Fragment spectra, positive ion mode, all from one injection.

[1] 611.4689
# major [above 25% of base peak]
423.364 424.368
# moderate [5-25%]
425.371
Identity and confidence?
C39H63O5+; most likely C39H62O5 as [M+H]+. No structure assigned. Likely class: Prenol lipids. Observed at 6.2 min.
Annotated peaks: 423.364 C30H47O+

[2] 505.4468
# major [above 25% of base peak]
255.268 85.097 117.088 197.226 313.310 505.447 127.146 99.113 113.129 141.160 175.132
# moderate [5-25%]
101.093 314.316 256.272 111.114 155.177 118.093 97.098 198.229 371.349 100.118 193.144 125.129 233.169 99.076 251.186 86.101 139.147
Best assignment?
Tentative composition C29H61O6+. Observed at 6.2 min.

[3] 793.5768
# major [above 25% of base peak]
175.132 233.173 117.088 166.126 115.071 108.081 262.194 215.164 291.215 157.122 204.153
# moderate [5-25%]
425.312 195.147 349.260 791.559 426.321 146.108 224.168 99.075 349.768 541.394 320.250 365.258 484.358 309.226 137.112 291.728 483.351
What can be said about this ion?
Tentative composition C44H83NaO8P+. This ion alone may not settle the call. Observed at 6.3 min.
Annotated peaks: 483.351 C26H53NaO4P+ | 291.215 C15H31O5+ | 233.173 C12H25O4+ | 215.164 C12H23O3+ | 175.132 C9H19O3+ | 157.122 C9H17O2+

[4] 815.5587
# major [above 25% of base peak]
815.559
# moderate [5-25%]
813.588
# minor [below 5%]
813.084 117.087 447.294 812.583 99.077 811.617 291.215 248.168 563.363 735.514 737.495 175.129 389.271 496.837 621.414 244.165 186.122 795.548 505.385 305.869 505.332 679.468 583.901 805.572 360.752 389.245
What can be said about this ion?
The ion is C46H81NaO8P+. This ion alone may not settle the call. Observed at 6.3 min.

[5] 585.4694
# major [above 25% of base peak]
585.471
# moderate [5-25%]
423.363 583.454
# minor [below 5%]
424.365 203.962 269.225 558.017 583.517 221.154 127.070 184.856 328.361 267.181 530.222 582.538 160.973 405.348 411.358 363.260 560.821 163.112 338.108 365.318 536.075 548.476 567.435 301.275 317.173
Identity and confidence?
Tentative composition C32H66NaO7+. This ion alone may not settle the call. Observed at 6.3 min.

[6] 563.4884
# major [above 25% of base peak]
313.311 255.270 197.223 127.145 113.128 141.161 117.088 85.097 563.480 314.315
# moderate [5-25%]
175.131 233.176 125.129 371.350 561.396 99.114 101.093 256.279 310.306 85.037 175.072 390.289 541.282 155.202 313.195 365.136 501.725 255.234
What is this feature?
C32H67O7+; most likely C32H66O7 as [M+H]+. No structure assigned. Much of the strong signal is not assigned to this ion. Observed at 6.4 min.

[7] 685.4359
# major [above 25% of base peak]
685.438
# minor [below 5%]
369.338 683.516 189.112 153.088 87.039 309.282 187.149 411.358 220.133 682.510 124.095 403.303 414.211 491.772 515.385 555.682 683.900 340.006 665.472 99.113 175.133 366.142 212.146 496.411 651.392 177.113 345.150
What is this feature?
The ion is C42H63NaO4P+. This ion alone may not settle the call. Observed at 6.4 min.

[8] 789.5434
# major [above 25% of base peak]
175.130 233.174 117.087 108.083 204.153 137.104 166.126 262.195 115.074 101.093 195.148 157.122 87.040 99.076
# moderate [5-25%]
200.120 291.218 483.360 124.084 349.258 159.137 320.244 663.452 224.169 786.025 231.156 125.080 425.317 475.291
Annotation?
Tentative composition C46H78O8P+. This ion alone may not settle the call. Observed at 6.4 min.

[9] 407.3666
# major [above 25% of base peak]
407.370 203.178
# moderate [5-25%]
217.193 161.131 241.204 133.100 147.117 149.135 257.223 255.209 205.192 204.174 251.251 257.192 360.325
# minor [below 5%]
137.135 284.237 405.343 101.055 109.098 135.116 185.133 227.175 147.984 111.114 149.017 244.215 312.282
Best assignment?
Tentative composition C30H47+. Observed at 6.4 min.
Possible structures (probability): Betulin, C=C(C)C1CCC2(CO)CCC3(C)C(CCC4C5(C)CCC(O)C(C)(C)C5CCC43C)C12 as [M+H-2H2O]+ (0.07) | CC1=CCCC2C1(C)CCC1C2(C)CCC2(C)C3=CC=C(C(C)C)C3(C)CCC12C as [M+H]+ (0.03) | 3-epi-glochidiol, C=C(C)C1CCC2(C)CCC3(C)C(CCC4C5(C)C(O)CC(O)C(C)(C)C5CCC43C)C12 as [M+H-2H2O]+ (0.03) | something else (0.87)
Annotated peaks: 407.370 precursor | 257.223 C19H29+ | 255.209 C19H27+ | 217.193 C16H25+ | 203.178 C15H23+ | 185.133 C14H17+ | 161.131 C12H17+ | 147.117 C11H15+ | 135.116 C10H15+ | 133.100 C10H13+

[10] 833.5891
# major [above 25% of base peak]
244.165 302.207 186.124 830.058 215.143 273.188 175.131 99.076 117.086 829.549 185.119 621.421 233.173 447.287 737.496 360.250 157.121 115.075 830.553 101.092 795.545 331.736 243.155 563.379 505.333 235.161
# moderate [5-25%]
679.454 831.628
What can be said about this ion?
Tentatively the lipid PC 40:7 (C48H82NO8P, [M+H]+). What was isolated is the M+1 isotope of that ion. Observed at 6.5 min.

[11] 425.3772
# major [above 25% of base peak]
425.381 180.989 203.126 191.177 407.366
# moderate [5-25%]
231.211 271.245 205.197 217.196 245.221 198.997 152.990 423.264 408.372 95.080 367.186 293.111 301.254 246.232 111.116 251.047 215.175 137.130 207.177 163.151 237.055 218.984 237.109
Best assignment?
Tentative composition C30H49O+. Observed at 6.5 min.

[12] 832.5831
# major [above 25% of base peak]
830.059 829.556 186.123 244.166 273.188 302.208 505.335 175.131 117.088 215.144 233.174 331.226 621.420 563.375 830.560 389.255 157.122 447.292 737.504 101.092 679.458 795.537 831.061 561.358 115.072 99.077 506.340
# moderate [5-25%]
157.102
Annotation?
Tentative composition C48H83NO8P+. This scan alone may not settle the call. Observed at 6.5 min.
Annotated peaks: 737.504 C42H74O8P+ | 561.358 C29H54O8P+ | 331.226 C21H31O3+ | 233.174 C12H25O4+ | 215.144 C15H19O+ | 175.131 C9H19O3+ | 157.122 C9H17O2+

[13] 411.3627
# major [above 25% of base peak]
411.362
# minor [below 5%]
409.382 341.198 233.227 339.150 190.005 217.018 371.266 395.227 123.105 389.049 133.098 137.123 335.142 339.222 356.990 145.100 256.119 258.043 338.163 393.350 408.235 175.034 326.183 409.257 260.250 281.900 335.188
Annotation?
Tentative composition C29H47O+. This scan alone may not settle the call. Observed at 6.6 min.

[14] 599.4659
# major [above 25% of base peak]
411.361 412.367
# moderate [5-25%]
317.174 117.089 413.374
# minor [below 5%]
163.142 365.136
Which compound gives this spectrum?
C38H63O5+; most likely C38H62O5 as [M+H]+. No structure assigned. Observed at 6.6 min.
Possible structures for C38H62O5 [M+H]+ (probability): CCC(CCC(C)C1CCC2C3C(=O)C=C4CC(OC(=O)CCCCCCCC(=O)O)CCC4(C)C3CCC12C)C(C)C (in silico) (0.15) | something else (0.85)
Annotated peaks: 413.374 C29H49O+ | 411.361 C29H47O+ | 317.174 C19H25O4+

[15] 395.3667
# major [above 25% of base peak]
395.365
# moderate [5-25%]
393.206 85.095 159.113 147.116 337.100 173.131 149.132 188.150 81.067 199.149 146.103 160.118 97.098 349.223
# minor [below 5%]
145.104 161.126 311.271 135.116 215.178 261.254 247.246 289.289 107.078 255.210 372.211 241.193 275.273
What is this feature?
Tentative composition C29H47+. This scan alone may not settle the call. Observed at 6.7 min.

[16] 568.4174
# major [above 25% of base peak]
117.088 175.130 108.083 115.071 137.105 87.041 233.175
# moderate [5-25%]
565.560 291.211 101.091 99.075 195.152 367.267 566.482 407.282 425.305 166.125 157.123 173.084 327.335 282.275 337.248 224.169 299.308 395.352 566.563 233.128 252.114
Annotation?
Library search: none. Formula: undetermined. Low-mass fragments fit 157.123 C9H17O2+. Observed at 6.7 min.

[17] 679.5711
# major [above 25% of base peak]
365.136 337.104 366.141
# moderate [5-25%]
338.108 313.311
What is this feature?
Tentative composition C38H79O9+. Observed at 6.7 min.

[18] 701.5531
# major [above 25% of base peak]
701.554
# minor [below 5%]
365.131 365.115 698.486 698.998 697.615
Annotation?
Tentative composition C38H78NaO9+. This ion alone may not settle the call. Observed at 6.8 min.

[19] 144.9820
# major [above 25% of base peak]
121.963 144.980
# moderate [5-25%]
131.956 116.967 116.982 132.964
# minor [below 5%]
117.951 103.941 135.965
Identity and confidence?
Tentative composition C5H2N2NaS+. This scan alone may not settle the call. Much of the strong signal is not assigned to this ion. Observed at 6.8 min.

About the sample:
Source: Homo sapiens
Mass spectrometer: maXis
Clinical group: healthy
Material: skin
Data set: DrugMetabolism
Keywords: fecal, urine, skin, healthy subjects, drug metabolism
